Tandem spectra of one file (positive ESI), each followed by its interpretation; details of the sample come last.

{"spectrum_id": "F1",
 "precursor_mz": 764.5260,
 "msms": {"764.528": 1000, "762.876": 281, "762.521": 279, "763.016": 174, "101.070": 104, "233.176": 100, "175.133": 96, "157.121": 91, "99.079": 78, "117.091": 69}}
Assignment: Small ions: 117.091 C6H13O2+. No formula scored well. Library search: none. RT 9.3 min.

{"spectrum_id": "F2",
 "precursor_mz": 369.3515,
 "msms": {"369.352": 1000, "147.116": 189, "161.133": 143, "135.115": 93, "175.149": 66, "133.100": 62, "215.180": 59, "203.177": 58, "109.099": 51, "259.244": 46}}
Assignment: Ion formula C27H45+; adduct and structure open. A better scan would help confirm this. RT 9.6 min.

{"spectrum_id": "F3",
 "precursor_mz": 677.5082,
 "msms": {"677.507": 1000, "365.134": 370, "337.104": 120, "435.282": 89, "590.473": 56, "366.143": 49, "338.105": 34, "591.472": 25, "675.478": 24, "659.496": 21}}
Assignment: Best ion formula, uncertain: C37H70N2NaO7+. RT 9.4 min.

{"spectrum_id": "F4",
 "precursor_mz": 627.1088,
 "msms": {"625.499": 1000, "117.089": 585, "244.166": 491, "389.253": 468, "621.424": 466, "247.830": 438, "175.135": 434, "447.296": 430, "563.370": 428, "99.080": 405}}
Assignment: Best ion formula, uncertain: C20H29N4O15P2+. Some main peaks are unassigned, so the spectrum may be mixed. RT 9.5 min.

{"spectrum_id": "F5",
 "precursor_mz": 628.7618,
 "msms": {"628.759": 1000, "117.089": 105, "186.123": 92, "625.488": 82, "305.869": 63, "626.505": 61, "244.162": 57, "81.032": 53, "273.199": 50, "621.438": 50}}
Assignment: Likely inorganic or metal-containing ion. A better scan would help confirm this. Estimated probability 0.78. RT 9.5 min.

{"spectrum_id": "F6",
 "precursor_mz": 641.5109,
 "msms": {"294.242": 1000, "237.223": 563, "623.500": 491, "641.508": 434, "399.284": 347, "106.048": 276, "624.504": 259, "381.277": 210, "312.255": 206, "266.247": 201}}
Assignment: C36H69N2O7+; most likely C36H68N2O7 as [M+H]+. No structure assigned. Estimated probability 1.00. RT 9.2 min.
Peaks:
- 266.247 C17H32NO+
- 294.242 C18H32NO2+
- 312.255 C21H32N2+•
- 399.284 C21H39N2O5+
- 624.504 C36H68N2O6+•
- 641.508 C36H69N2O7+ precursor
Structure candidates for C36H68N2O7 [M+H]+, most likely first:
- 0.14 Topostin D (D640), CCCCCCCCCCCCCC(CC(=O)NCC(=O)NC(CO)C(=O)O)OC(=O)CCCCCCCCCCCC(C)C
- 0.14 CC(C)CCCCCCCCCCCC(=O)OC(CCCCCCCCCCC(C)C)CC(=O)NCC(=O)NC(CO)C(=O)O
- 0.04 NAGlySer 15:0/16:0, CCCCCCCCCCCCCCC(=O)OC(CCCCCCCC)CCCCCCC(=O)NCC(=O)NC(CO)C(=O)O
- 0.68 something else

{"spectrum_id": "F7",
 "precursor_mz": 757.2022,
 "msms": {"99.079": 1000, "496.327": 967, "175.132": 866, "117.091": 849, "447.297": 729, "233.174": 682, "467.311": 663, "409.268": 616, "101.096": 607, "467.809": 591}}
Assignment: Small ions: 117.091 C6H13O2+, 101.096 C6H13O+. No formula scored well. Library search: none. RT 9.4 min.

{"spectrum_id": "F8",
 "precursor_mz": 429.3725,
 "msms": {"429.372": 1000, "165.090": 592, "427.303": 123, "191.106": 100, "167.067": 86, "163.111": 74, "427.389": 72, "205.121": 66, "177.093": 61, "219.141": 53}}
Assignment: Best ion formula, uncertain: C29H49O2+. Estimated probability 0.58. RT 9.2 min.
Peaks:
- 163.111 C11H15O+
- 165.090 C10H13O2+
- 191.106 C12H15O2+
- 205.121 C13H17O2+
- 429.372 C29H49O2+ precursor
Structure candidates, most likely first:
- 0.30 Cc1c(C)c2c(c(C)c1O)C=CC(C)(CCCC(C)CCCC(C)CCCC(C)C)O2 as [M+H]+
- 0.07 Tocopherylquinone, CC1=C(C)C(=O)C(CCC(C)(O)CCCC(C)CCCC(C)CCCC(C)C)=C(C)C1=O as [M+H-H2O]+
- 0.63 something else

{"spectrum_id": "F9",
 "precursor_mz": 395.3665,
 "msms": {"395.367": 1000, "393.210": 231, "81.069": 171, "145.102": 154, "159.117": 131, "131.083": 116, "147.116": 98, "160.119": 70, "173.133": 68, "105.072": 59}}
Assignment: Best ion formula, uncertain: C29H47+. RT 9.3 min.

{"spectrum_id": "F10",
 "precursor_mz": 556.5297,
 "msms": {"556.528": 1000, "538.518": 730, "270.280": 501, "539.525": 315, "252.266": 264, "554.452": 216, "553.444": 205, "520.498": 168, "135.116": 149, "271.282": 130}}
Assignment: Likely the lipid Cer 34:0;O3 (C34H69NO4, [M+H]+). RT 9.3 min.

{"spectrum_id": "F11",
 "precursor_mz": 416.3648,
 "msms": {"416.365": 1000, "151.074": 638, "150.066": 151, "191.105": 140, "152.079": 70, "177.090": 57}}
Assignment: Formula candidates: C24H51NO2P+, score 0.19. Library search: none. RT 9.4 min.

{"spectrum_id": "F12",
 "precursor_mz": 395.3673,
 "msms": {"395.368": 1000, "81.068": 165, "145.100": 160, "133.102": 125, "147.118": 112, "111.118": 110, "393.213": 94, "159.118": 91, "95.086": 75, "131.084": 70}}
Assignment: Best ion formula, uncertain: C29H47+. A better scan would help confirm this. RT 9.3 min.

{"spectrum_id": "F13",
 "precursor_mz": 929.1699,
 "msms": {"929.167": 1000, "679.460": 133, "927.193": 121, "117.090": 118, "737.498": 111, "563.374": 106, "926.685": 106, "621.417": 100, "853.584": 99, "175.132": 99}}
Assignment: No formula scored well. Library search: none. RT 9.5 min.

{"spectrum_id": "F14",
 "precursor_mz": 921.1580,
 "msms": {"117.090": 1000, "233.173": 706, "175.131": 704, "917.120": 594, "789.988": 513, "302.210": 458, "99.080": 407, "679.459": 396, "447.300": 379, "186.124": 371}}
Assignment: Small ions: 99.080 C6H11O+. No formula scored well. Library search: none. RT 9.5 min.

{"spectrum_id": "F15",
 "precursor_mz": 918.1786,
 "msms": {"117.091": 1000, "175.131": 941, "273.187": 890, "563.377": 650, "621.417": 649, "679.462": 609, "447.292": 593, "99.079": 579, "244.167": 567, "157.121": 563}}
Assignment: Small ions: 157.121 C9H17O2+. No formula scored well. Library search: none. RT 9.6 min.

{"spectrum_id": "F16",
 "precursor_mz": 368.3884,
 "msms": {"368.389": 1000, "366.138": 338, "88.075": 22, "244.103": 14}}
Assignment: Best ion formula, uncertain: C24H50NO+. This spectrum alone may not be enough to confirm it. RT 9.5 min.

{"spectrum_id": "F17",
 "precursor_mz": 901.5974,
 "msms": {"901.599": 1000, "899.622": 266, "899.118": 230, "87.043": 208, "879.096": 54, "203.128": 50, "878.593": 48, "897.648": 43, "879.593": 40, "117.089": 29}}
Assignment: Small ions: 87.043 C4H7O2+. No formula scored well. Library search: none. RT 9.6 min.

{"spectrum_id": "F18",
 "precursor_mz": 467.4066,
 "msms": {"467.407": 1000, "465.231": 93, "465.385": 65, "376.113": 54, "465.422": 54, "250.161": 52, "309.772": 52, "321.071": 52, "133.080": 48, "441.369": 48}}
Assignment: No formula scored well. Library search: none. RT 9.5 min.

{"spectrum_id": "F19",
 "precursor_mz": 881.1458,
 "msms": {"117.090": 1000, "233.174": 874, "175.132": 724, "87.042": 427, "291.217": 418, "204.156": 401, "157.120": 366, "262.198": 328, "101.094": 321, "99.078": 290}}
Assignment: No formula scored well. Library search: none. RT 9.3 min.

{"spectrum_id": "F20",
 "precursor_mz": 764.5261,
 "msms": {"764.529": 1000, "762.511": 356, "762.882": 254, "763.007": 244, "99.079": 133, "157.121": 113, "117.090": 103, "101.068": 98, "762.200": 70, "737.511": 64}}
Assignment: Precursor loses HCN to 737.511. Small ions: 117.090 C6H13O2+. No formula scored well. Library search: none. RT 9.3 min.

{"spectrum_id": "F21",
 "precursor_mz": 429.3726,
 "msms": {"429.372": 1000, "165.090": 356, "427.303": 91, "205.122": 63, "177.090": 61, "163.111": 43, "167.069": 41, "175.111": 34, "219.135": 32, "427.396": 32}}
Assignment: Ion formula C29H49O2+; adduct and structure open. A better scan would help confirm this. Estimated probability 0.97. RT 9.2 min.
Peaks:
- 163.111 C11H15O+
- 165.090 C10H13O2+
- 175.111 C12H15O+
- 177.090 C11H13O2+
- 429.372 C29H49O2+ precursor

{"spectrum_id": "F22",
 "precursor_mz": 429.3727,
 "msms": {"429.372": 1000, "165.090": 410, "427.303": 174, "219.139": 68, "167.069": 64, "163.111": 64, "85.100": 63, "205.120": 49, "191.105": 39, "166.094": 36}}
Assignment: Best ion formula, uncertain: C29H49O2+. Estimated probability 0.82. RT 9.2 min.
Peaks:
- 163.111 C11H15O+
- 165.090 C10H13O2+
- 429.372 C29H49O2+ precursor

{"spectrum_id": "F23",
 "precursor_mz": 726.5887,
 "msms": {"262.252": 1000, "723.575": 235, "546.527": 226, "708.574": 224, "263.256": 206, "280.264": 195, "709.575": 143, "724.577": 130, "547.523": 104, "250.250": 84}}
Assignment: C42H80NO8+; most likely C42H79NO8 as [M+H]+. No structure assigned. Class: Sphingolipids. A better scan would help confirm this. Estimated probability 0.86. RT 9.3 min.
Peaks:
- 262.252 C18H32N+
- 547.523 C40H67+
- 708.574 C42H78NO7+ (H2O lost)

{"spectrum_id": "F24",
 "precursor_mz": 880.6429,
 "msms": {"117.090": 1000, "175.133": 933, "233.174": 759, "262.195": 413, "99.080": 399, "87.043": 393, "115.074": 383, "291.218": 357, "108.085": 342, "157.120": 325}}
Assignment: Small ions: 99.080 C6H11O+. No formula scored well. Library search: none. RT 9.4 min.

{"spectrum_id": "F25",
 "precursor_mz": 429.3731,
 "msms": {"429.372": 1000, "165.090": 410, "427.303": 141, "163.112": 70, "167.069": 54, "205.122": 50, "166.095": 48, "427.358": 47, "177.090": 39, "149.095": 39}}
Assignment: Ion formula C29H49O2+; adduct and structure open. A better scan would help confirm this. Estimated probability 0.97. RT 9.2 min.
Peaks:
- 149.095 C10H13O+
- 163.112 C11H15O+
- 165.090 C10H13O2+
- 177.090 C11H13O2+
- 205.122 C13H17O2+
- 429.372 C29H49O2+ precursor

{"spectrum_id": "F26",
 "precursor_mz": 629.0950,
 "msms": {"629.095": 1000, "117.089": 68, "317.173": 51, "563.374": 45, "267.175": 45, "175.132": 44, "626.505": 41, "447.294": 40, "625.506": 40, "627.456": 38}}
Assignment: No formula scored well. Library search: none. RT 9.6 min.

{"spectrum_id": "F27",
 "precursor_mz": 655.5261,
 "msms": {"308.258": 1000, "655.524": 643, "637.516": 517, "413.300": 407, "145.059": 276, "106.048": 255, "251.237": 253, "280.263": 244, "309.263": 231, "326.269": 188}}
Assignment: Ion formula C37H71N2O7+; adduct and structure open. RT 9.4 min.

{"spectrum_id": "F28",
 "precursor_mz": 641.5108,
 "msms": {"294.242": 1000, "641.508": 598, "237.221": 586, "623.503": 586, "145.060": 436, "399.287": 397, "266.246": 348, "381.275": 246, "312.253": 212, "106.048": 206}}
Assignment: Best ion formula, uncertain: C36H69N2O7+. A better scan would help confirm this. Estimated probability 0.78. RT 9.2 min.
Peaks:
- 145.060 C5H9N2O3+
- 237.221 C16H29O+
- 266.246 C17H32NO+
- 294.242 C18H32NO2+
- 312.253 C21H32N2+•
- 641.508 C36H69N2O7+ precursor
Structure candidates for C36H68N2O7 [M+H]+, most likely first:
- 0.24 CC(C)CCCCCCCCCCCC(=O)OC(CCCCCCCCCCC(C)C)CC(=O)NCC(=O)NC(CO)C(=O)O
- 0.10 Topostin D (D640), CCCCCCCCCCCCCC(CC(=O)NCC(=O)NC(CO)C(=O)O)OC(=O)CCCCCCCCCCCC(C)C
- 0.08 NAGlySer 15:0/16:0, CCCCCCCCCCCCCCC(=O)OC(CCCCCCCC)CCCCCCC(=O)NCC(=O)NC(CO)C(=O)O
- 0.58 something else

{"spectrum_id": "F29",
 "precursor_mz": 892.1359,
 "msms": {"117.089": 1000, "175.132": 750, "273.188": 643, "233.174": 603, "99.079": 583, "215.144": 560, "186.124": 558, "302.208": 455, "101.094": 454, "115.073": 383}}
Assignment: No formula scored well. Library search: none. RT 9.3 min.

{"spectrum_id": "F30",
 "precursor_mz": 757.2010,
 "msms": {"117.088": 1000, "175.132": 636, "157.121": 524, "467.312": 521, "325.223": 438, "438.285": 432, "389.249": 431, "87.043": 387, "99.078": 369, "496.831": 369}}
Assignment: Small ions: 87.043 C4H7O2+. No formula scored well. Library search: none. RT 9.3 min.

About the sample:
Organism or sample type: Homo sapiens
MS platform: maXis
Material: feces
Title: Danone fermentation study
Tags: fecal, fermentation, fermented foods
MassIVE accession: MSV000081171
